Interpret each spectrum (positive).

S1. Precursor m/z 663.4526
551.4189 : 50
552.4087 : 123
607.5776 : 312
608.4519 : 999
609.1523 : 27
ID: The ion is C42H64O4P+. A better scan would help confirm this. Much of the strong signal is not assigned to this ion. Elutes at 21.1 min.

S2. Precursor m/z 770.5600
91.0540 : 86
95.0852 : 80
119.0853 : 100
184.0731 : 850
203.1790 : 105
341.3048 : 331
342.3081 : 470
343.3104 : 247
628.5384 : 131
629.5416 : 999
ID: Losses from the precursor: C2H8NO4P to 629.5416. Low-mass fragments fit 119.0853 C9H11+, 95.0852 C7H11+, 91.0540 C7H7+. Elutes at 21.1 min.

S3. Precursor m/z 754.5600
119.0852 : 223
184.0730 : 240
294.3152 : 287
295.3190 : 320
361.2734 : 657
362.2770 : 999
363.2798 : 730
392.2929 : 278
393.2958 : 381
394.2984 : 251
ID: Low-mass fragments fit 119.0852 C9H11+. Elutes at 21.9 min.

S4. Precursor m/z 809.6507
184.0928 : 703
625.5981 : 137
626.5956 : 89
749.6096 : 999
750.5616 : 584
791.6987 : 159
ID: Best ion formula, uncertain: C47H90N2O6P+. A better scan would help confirm this. Elutes at 21.2 min.

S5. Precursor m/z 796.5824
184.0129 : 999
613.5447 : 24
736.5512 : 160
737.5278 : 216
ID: Best ion formula, uncertain: C45H83NO8P+. Class: Glycerophospholipids. A better scan would help confirm this. Estimated probability 0.83. Elutes at 19.7 min.

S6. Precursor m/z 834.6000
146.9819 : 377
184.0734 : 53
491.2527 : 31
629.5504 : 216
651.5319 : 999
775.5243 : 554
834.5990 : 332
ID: Best ion formula, uncertain: C46H86NNaO8P+. Estimated probability 0.59. Elutes at 21.5 min.
Fragment ions: 146.9819 = C2H5NaO4P+; 629.5504 = C41H73O4+; 775.5243 = C43H77NaO8P+; 834.5990 = precursor

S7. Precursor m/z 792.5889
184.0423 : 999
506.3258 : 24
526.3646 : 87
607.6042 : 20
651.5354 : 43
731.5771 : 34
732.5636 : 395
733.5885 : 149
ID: Best ion formula, uncertain: C46H83NO7P+. A better scan would help confirm this. Elutes at 19.9 min.

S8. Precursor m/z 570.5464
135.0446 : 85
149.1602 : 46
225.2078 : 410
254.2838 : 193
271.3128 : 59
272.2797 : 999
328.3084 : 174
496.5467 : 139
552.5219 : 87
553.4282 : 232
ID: Best ion formula, uncertain: C35H72NO4+. A better scan would help confirm this. Elutes at 19.9 min.

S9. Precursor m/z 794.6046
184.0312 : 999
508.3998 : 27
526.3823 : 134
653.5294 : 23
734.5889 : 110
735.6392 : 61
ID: Best ion formula, uncertain: C46H85NO7P+. A better scan would help confirm this. Estimated probability 0.80. Elutes at 21.5 min.

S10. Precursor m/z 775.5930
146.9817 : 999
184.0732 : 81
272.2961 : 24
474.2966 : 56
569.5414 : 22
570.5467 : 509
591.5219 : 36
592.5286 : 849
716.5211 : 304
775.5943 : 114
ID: Best ion formula, uncertain: C42H84N2O8P+. A better scan would help confirm this. Estimated probability 0.78. Elutes at 19.5 min.
Fragment ions: 184.0732 = C5H15NO4P+; 474.2966 = C24H45NO6P+; 570.5467 = C35H72NO4+; 592.5286 = C37H70NO4+; 716.5211 = C39H75NO8P+; 775.5943 = precursor

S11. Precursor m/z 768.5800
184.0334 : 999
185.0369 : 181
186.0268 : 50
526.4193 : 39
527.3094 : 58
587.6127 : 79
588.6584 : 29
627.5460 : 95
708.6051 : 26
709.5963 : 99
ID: Best ion formula, uncertain: C44H81NO7P+. What was isolated is the M+2 isotope of that ion. Elutes at 19.9 min.

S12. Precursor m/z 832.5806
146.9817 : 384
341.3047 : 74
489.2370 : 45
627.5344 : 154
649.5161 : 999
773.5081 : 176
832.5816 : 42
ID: A weak lead: PC 38:4, C46H84NO8P, [M+Na]+. Estimated probability 0.50. Elutes at 20.8 min.
Fragment ions: 146.9817 = C2H5NaO4P+; 341.3047 = C21H41O3+; 489.2370 = C25H39NaO6P+; 773.5081 = C43H75NaO8P+; 832.5816 = precursor

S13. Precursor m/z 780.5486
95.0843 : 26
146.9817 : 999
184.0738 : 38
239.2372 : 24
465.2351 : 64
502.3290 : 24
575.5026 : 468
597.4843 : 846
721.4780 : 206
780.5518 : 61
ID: Likely formula C42H80NO8P ([M+Na]+, ion C42H80NNaO8P+). Class: Glycerophospholipids. Estimated probability 0.83. Elutes at 19.1 min.
Fragment ions: 146.9817 = C2H5NaO4P+; 465.2351 = C23H39NaO6P+; 721.4780 = C39H71NaO8P+; 780.5518 = precursor

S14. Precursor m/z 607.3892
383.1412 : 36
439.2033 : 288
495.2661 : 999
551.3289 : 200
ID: Likely formula C38H55O4P ([M+H]+, ion C38H56O4P+). Estimated probability 0.88. Elutes at 21.2 min.
Candidates for C38H55O4P [M+H]+, with the chance of each: CC(C)(C)c1ccc(OP(=O)(Oc2ccc(C(C)(C)C)cc2C(C)(C)C)Oc2ccc(C(C)(C)C)cc2C(C)(C)C)cc1 (in silico) 16%; (2-tert-butylphenyl) bis(2,4-ditert-butylphenyl) phosphate, CC(C)(C)c1ccc(OP(=O)(Oc2ccccc2C(C)(C)C)Oc2ccc(C(C)(C)C)cc2C(C)(C)C)c(C(C)(C)C)c1 4%; not listed 80%
Fragment ions: 439.2033 = C26H32O4P+; 495.2661 = C30H40O4P+; 551.3289 = C34H48O4P+

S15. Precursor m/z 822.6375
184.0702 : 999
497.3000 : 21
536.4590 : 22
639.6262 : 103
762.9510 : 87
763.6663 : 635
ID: Best ion formula, uncertain: C48H89NO7P+. A better scan would help confirm this. Elutes at 21.7 min.

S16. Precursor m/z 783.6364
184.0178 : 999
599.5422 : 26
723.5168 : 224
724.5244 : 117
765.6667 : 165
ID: Likely formula C45H87N2O6P ([M+H]+, ion C45H88N2O6P+). A better scan would help confirm this. Estimated probability 0.75. Elutes at 20.7 min.

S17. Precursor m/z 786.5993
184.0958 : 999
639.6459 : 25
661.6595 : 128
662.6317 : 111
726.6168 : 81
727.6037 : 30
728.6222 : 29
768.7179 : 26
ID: Best ion formula, uncertain: C44H85NO8P+. Estimated probability 0.67. Elutes at 21.8 min.
Fragment ions: 184.0958 = C9H14NO3+

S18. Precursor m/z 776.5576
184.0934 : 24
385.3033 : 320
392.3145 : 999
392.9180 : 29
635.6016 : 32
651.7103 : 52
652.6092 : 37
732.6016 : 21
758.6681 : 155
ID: The ion is C45H79NO7P+. Class: Glycerophospholipids. A better scan would help confirm this. Estimated probability 0.93. Elutes at 21.5 min.
Fragment ions: 392.3145 = C24H42NO3+

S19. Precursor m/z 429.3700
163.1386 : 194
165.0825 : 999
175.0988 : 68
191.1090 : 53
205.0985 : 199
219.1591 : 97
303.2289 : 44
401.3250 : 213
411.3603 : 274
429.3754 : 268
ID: The ion is C29H49O2+. A better scan would help confirm this. Much of the strong signal is not assigned to this ion. Elutes at 19.1 min.

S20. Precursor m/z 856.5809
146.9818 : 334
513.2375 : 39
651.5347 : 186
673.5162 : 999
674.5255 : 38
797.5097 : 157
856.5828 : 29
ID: A weak lead: PC 40:6, C48H84NO8P, [M+Na]+. Estimated probability 0.61. Elutes at 20.2 min.
Fragment ions: 146.9818 = C2H5NaO4P+; 797.5097 = C45H75NaO8P+; 856.5828 = precursor

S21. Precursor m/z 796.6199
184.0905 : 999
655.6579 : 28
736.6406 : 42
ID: Best ion formula, uncertain: C46H87NO7P+. Much of the strong signal is not assigned to this ion. Elutes at 21.9 min.

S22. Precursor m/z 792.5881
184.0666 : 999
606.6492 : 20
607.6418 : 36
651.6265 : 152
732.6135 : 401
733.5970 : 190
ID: Best ion formula, uncertain: C46H83NO7P+. Elutes at 19.5 min.

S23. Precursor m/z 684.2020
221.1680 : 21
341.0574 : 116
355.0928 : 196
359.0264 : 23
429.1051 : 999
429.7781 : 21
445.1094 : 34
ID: Likely siloxane background ion. A better scan would help confirm this. Estimated probability 0.93. Elutes at 21.8 min.

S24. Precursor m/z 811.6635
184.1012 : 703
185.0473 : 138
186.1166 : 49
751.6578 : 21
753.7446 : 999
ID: Best ion formula, uncertain: C47H92N2O6P+. A better scan would help confirm this. Much of the strong signal is not assigned to this ion. Elutes at 19.4 min.

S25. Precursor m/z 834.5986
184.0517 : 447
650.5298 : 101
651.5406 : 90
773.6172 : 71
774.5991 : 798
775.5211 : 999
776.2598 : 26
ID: Best ion formula, uncertain: C48H85NO8P+. A better scan would help confirm this. Elutes at 19.8 min.

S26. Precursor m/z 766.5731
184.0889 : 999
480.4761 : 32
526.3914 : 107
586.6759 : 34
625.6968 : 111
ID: Best ion formula, uncertain: C44H81NO7P+. Estimated probability 0.62. Elutes at 19.8 min.

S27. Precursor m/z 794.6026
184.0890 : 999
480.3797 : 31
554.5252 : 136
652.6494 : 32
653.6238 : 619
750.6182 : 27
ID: Best ion formula, uncertain: C46H85NO7P+. A better scan would help confirm this. Estimated probability 0.66. Elutes at 21.1 min.
Fragment ions: 653.6238 = C45H81O2+

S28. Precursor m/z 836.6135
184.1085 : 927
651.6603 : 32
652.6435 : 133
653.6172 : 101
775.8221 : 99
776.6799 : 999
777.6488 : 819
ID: Best ion formula, uncertain: C48H87NO8P+. Elutes at 21.5 min.

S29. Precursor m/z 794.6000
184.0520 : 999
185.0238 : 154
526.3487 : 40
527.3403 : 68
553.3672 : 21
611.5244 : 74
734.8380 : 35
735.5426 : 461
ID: A weak lead: PC 38:3, C46H86NO8P, [M+H-H2O]+. A better scan would help confirm this. Estimated probability 0.67. Elutes at 19.9 min.

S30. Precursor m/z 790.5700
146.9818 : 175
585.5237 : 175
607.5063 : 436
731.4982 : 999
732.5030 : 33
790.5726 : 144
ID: Likely formula C44H82NO7P ([M+Na]+, ion C44H82NNaO7P+). Class: Glycerophospholipids. Estimated probability 0.77. Elutes at 20.0 min.
Fragment ions: 146.9818 = C2H5NaO4P+; 731.4982 = C41H73NaO7P+; 790.5726 = precursor

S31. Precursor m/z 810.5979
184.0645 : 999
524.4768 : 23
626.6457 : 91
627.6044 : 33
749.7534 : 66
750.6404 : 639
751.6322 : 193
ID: Best ion formula, uncertain: C46H85NO8P+. Class: Glycerophospholipids. Estimated probability 0.72. Elutes at 20.9 min.

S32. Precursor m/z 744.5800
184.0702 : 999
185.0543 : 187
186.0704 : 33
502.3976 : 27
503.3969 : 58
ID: Best ion formula, uncertain: C42H81NO7P+. What was isolated is the M+2 isotope of that ion. Elutes at 20.0 min.

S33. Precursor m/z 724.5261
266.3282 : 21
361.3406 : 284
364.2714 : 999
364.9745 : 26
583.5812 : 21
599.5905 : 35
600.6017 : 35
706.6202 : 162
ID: Best ion formula, uncertain: C41H75NO7P+. A better scan would help confirm this. Elutes at 20.3 min.

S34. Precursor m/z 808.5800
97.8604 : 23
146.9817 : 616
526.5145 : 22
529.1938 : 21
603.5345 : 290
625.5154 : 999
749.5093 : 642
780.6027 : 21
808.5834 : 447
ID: Best ion formula, uncertain: C44H84NNaO8P+. Class: Glycerophospholipids. Estimated probability 0.64. Elutes at 20.9 min.
Fragment ions: 146.9817 = C2H5NaO4P+; 749.5093 = C41H75NaO8P+; 808.5834 = precursor

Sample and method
Species: Homo sapiens
Mass spectrometer: LTQ Velos ETD
Material: blood plasma
Method: LC-MS/MS lipidomics, positive mode
Title: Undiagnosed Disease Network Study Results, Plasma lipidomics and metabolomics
